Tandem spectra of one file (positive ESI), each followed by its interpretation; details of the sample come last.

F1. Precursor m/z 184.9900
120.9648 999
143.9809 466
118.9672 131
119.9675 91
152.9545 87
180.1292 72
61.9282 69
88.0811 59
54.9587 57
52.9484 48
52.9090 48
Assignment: Reads as inorganic or metal-containing ion. Confidence 0.80. Observed at 693 s.

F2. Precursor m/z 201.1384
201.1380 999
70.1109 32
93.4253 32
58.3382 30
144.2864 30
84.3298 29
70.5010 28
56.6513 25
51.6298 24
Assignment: Best ion formula, uncertain: C13H17N2+. This scan alone may not settle the call. Observed at 696 s.

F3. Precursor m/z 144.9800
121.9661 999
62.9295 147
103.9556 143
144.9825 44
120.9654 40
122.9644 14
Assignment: Reads as inorganic or metal-containing ion. This scan alone may not settle the call. Confidence 0.78. Observed at 702 s.

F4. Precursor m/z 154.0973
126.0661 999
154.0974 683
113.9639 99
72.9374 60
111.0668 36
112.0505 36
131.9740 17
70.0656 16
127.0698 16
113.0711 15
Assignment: Likely formula C7H11N3O ([M+H]+, ion C7H12N3O+). Confidence 0.81. Observed at 703 s.
Peak formulas, by exact mass: 154.0974 = precursor; 126.0661 = C5H8N3O+ (C2H4 lost)
Structure candidates for C7H11N3O [M+H]+, most likely first: 4-ethoxy-6-methylpyrimidin-2-amine, CCOc1cc(C)nc(N)n1: 0.12; not listed: 0.88

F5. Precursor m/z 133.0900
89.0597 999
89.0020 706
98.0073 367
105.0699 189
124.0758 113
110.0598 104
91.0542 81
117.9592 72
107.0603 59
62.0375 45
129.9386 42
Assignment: Low-mass fragments fit 105.0699 C8H9+, 91.0542 C7H7+. Observed at 703 s.

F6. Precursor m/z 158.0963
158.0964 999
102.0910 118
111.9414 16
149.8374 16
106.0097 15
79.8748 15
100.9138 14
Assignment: Reads as inorganic or metal-containing ion. This scan alone may not settle the call. Confidence 0.74. Observed at 704 s.

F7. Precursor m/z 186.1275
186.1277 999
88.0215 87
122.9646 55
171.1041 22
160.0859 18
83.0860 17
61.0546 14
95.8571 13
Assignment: Reads as inorganic or metal-containing ion. This scan alone may not settle the call. Confidence 0.78. Observed at 704 s.

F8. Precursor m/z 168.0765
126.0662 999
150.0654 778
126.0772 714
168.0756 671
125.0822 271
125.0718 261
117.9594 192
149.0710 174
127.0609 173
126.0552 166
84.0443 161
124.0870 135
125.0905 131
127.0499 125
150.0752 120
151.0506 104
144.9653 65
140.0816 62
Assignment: Likely formula C7H9N3O2 ([M+H]+, ion C7H10N3O2+). Confidence 0.87. Observed at 705 s.
Peak formulas, by exact mass: 168.0756 = precursor; 151.0506 = C7H7N2O2+ (NH3 lost); 150.0654 = C7H8N3O+ (H2O lost); 140.0816 = C6H10N3O+ (CO lost); 127.0499 = C5H7N2O2+ (C2H3N lost); 126.0662 = C5H8N3O+ (C2H2O lost); 126.0552 = C6H8NO2+ (CH2N2 lost); 125.0718 = C6H9N2O+ (HNCO lost); 124.0870 = C6H10N3+ (CO2 lost); 84.0443 = C4H6NO+ (C3H4N2O lost)

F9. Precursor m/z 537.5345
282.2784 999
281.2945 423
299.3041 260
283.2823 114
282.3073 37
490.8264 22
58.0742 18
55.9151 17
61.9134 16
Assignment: [M+H]+ of C34H68N2O2; a weak lead is N-[2-(hexadecanoylamino)ethyl]hexadecanamide, CCCCCCCCCCCCCCCC(=O)NCCNC(=O)CCCCCCCCCCCCCCC or something close to it. Confidence 0.68. Observed at 705 s.
Peak formulas, by exact mass: 282.2784 = C18H36NO+; 281.2945 = C18H37N2+
Structure candidates for C34H68N2O2 [M+H]+, most likely first: N-[2-(hexadecanoylamino)ethyl]hexadecanamide, CCCCCCCCCCCCCCCC(=O)NCCNC(=O)CCCCCCCCCCCCCCC: 0.68; not listed: 0.32

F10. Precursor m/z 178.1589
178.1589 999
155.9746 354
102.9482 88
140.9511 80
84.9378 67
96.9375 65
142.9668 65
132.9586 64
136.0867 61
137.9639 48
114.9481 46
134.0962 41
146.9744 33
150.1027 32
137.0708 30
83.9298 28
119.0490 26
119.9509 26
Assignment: The ion is C12H20N+. This scan alone may not settle the call. Observed at 706 s.

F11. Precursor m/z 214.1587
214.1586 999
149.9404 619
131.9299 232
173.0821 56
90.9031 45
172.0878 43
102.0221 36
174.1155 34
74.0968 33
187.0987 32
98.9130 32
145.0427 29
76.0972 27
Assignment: Reads as inorganic or metal-containing ion. Confidence 0.80. Observed at 706 s.

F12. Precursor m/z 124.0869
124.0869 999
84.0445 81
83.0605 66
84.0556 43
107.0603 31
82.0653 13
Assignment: The ion is C6H10N3+. Confidence 1.00. Observed at 707 s.
Peak formulas, by exact mass: 124.0869 = precursor; 107.0603 = C6H7N2+ (NH3 lost); 84.0556 = C3H6N3+ (C3H4 lost); 83.0605 = C4H7N2+ (C2H3N lost); 82.0653 = C5H8N+ (CH2N2 lost)

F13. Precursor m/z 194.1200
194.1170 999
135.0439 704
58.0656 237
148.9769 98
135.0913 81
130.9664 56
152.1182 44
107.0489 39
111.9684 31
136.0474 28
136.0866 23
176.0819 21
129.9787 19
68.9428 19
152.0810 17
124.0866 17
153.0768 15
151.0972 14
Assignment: Low-mass fragments fit 58.0656 C3H8N+. Observed at 707 s.

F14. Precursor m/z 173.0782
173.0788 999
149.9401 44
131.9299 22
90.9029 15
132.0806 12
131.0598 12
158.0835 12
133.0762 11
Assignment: Reads as inorganic or metal-containing ion. Confidence 0.80. Observed at 707 s.

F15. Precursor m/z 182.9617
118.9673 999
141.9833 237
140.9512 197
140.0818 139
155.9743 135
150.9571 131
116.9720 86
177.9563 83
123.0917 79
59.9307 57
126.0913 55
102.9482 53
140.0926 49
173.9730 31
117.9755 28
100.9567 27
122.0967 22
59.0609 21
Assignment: Reads as inorganic or metal-containing ion. Confidence 0.80. Observed at 708 s.

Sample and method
Sample origin: Rattus
Mass spectrometer: Q Exactive
Preparation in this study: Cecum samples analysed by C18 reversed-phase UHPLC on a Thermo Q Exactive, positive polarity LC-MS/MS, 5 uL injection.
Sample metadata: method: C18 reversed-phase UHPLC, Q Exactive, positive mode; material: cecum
Title: SEED - Rat Cecum
Tags: SEED, CMI, rat, cecum
Accession: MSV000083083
